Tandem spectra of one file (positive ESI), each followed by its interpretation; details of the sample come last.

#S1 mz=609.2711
peaks = {140.9485: 5, 207.0885: (6, "C9H11N4O2+"), 314.9150: 10, 314.9498: 12, 340.0285: 6, 515.2445: 16, 531.2377: (32, "C30H33N3O6+•"), 559.2334: (16, "C34H31N4O4+"), 591.2629: (47, "C35H35N4O5+"), 609.2704: (100, "precursor")}
Call: Best ion formula, uncertain: C35H37N4O6+. Likely class: Tetrapyrroles and derivatives. Elutes at 660 s.

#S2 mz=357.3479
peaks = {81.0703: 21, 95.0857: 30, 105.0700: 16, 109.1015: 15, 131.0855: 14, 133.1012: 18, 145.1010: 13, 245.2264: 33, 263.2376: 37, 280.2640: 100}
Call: Fragments with one fitting formula: 145.1010 C11H13+, 133.1012 C10H13+, 131.0855 C10H11+, 109.1015 C8H13+, 105.0700 C8H9+, 95.0857 C7H11+, 81.0703 C6H9+. Ranked ion formulas (unconfirmed): C21H45N2O2+ 0.31. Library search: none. Elutes at 641 s.

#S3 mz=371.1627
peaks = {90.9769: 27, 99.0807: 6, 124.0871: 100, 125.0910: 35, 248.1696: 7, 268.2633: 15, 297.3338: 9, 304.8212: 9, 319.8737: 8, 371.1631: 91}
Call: Fragments with one fitting formula: 124.0871 C6H10N3+, 99.0807 C6H11O+. No formula scored well. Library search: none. Elutes at 781 s.

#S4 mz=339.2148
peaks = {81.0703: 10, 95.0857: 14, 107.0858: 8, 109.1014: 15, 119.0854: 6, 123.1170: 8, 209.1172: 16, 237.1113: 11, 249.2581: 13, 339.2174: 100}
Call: Fragments with one fitting formula: 123.1170 C9H15+, 119.0854 C9H11+, 109.1014 C8H13+, 107.0858 C8H11+, 95.0857 C7H11+, 81.0703 C6H9+. No formula scored well. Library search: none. Elutes at 615 s.

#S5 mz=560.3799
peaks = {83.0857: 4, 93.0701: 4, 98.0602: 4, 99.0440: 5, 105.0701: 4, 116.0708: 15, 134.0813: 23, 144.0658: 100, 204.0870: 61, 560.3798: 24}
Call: Ranked ion formulas (unconfirmed): C29H54NO9+ 0.82. If C29H54NO9+: fragment formulas: 204.0870 C8H14NO5+, 105.0701 C8H9+, 99.0440 C5H7O2+, 93.0701 C7H9+, 83.0857 C6H11+. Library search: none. Elutes at 617 s.

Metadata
Source given for the study: Ocean Environmental Samples
MS platform: Q Exactive
Method: Q Exactive
Title: 220420 EcoHABMBARI0421 EnvMetabOrbi
MassIVE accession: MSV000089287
